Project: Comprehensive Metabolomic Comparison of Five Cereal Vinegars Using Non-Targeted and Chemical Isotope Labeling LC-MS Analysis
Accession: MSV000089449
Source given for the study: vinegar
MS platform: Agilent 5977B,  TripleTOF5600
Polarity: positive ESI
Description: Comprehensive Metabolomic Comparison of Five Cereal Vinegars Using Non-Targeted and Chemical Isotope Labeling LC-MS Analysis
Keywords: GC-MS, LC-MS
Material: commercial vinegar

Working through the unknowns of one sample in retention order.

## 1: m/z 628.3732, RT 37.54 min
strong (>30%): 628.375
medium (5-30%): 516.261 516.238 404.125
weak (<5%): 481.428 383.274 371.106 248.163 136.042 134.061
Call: [M+H]+ of C38H49N3O5, probably Bemotrizinol, CCCCC(CC)COc1ccc(-c2nc(-c3ccc(OC)cc3)nc(-c3ccc(OCC(CC)CCCC)cc3O)n2)c(O)c1. Class: Phenol ethers. This scan alone may not settle the call. Estimated probability 0.87.
Fragment ions: 134.061 C8H8NO+; 248.163 C15H22NO2+; 383.274 C29H35+; 404.125 C22H18N3O5+; 516.261 C31H36N2O5+•; 628.375 C38H50N3O5+ precursor
Structure candidates for C38H49N3O5 [M+H]+, most likely first: Bemotrizinol, CCCCC(CC)COc1ccc(-c2nc(-c3ccc(OC)cc3)nc(-c3ccc(OCC(CC)CCCC)cc3O)n2)c(O)c1 (0.87); something else (0.13)

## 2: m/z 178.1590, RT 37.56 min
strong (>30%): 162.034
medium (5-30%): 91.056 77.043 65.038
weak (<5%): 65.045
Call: Tentative composition C12H20N+. Some main peaks are unassigned, so the spectrum may be mixed.

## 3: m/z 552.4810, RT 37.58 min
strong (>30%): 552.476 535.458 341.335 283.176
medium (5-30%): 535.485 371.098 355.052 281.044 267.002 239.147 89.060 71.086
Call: Mass differences fit NH3 to 535.458. Small ions: 89.060 C4H9O2+, 71.086 C5H11+. No confident formula. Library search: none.

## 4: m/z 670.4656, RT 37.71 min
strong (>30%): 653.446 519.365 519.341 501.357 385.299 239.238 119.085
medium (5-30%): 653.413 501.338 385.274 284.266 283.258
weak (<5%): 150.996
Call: Tentative composition C40H64NO7+. Estimated probability 0.62.
Fragment ions: 119.085 C9H11+; 239.238 C16H31O+; 385.274 C25H37O3+; 385.299 C25H39NO2+•; 501.357 C31H49O5+; 519.365 C31H51O6+; 653.446 C40H61O7+ loss of NH3

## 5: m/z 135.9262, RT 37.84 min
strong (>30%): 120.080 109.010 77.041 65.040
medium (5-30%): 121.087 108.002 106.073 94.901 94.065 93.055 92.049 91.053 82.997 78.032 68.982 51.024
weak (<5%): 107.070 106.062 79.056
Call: No confident formula. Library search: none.

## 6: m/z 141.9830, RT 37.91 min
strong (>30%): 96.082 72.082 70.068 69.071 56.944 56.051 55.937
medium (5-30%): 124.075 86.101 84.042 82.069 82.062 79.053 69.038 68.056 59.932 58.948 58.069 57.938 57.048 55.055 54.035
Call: No confident formula. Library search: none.

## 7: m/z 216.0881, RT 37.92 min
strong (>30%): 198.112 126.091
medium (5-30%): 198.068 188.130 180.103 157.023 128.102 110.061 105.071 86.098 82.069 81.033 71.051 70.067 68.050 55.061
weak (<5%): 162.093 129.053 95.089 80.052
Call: Tentative composition C10H10N5O+. This spectrum alone may not be enough to confirm it. Some main peaks are unassigned, so the spectrum may be mixed.

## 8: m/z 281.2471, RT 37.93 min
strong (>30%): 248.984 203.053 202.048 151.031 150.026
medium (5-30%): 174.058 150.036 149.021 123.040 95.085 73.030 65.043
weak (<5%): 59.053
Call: Tentative composition C18H33O2+. This spectrum alone may not be enough to confirm it. Some main peaks are unassigned, so the spectrum may be mixed.

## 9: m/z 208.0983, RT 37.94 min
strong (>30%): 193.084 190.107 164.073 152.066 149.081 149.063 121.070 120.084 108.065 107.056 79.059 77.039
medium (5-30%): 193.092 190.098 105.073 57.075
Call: Small ions: 108.065 C3H10NO3+, 77.039 C6H5+. No confident formula. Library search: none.

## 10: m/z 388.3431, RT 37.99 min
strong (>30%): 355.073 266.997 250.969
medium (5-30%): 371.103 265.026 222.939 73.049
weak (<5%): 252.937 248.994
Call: Reads as siloxane background ion. Estimated probability 0.95.

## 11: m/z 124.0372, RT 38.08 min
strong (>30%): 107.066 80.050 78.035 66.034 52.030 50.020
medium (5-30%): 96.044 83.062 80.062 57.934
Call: No confident formula. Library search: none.

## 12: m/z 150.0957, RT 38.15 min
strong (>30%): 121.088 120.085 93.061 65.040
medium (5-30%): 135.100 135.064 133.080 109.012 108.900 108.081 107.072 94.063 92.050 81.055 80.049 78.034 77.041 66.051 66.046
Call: Mass differences fit CH2O to 120.085. No confident formula. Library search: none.

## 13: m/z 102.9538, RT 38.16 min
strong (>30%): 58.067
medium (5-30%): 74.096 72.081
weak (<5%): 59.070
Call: No confident formula. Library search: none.

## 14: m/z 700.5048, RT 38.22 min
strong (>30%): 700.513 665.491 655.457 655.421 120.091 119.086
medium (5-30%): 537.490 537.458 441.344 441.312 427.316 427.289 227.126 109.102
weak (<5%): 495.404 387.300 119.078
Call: Small ions: 119.086 C9H11+, 109.102 C8H13+. No confident formula. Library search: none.

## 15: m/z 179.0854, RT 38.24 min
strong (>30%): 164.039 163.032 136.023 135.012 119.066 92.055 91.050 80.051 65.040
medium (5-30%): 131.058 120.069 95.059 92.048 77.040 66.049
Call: Mass differences fit C2H4O2 to 119.066. No confident formula. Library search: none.

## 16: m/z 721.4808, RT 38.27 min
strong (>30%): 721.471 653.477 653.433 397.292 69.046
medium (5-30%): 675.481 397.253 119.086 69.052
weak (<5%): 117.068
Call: Small ions: 119.086 C9H11+. Ranked ion formulas (unconfirmed): C41H70O8P+ (score 0.34, explains 78%); C48H65O5+ (score 0.10, explains 78%). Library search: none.

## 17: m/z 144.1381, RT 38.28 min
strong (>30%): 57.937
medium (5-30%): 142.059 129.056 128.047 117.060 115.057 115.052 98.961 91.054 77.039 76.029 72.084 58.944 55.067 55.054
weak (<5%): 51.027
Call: Tentative composition C8H18NO+. Some main peaks are unassigned, so the spectrum may be mixed.

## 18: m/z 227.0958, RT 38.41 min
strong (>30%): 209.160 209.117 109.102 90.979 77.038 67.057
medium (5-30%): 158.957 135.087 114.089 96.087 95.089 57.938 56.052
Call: Small ions: 109.102 C8H13+, 77.038 C6H5+. No confident formula. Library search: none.

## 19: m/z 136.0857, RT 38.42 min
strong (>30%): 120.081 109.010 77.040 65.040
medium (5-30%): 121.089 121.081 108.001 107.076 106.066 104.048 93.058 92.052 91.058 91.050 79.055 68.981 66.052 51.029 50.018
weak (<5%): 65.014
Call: Small ions: 79.055 C6H7+. No confident formula. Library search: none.

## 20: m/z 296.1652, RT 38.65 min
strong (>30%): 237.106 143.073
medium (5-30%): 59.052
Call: Tentative composition C19H22NO2+. Estimated probability 0.54.
Fragment ions: 143.073 C10H9N+•

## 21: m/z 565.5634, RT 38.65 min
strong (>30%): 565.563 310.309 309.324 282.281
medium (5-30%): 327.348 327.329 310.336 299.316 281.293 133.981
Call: Likely N-[2-(hexadecanoylamino)ethyl]octadecanamide, CCCCCCCCCCCCCCCCCC(=O)NCCNC(=O)CCCCCCCCCCCCCCC or a close isomer (C36H72N2O2, [M+H]+). Estimated probability 0.70.
Fragment ions: 281.293 C18H37N2+; 282.281 C18H36NO+; 310.309 C20H40NO+; 565.563 C36H73N2O2+ precursor
Structure candidates for C36H72N2O2 [M+H]+, most likely first: N-[2-(hexadecanoylamino)ethyl]octadecanamide, CCCCCCCCCCCCCCCCCC(=O)NCCNC(=O)CCCCCCCCCCCCCCC (0.70); something else (0.30)

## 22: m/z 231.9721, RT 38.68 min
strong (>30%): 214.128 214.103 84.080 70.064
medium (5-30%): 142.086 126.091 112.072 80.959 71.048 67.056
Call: No confident formula. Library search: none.
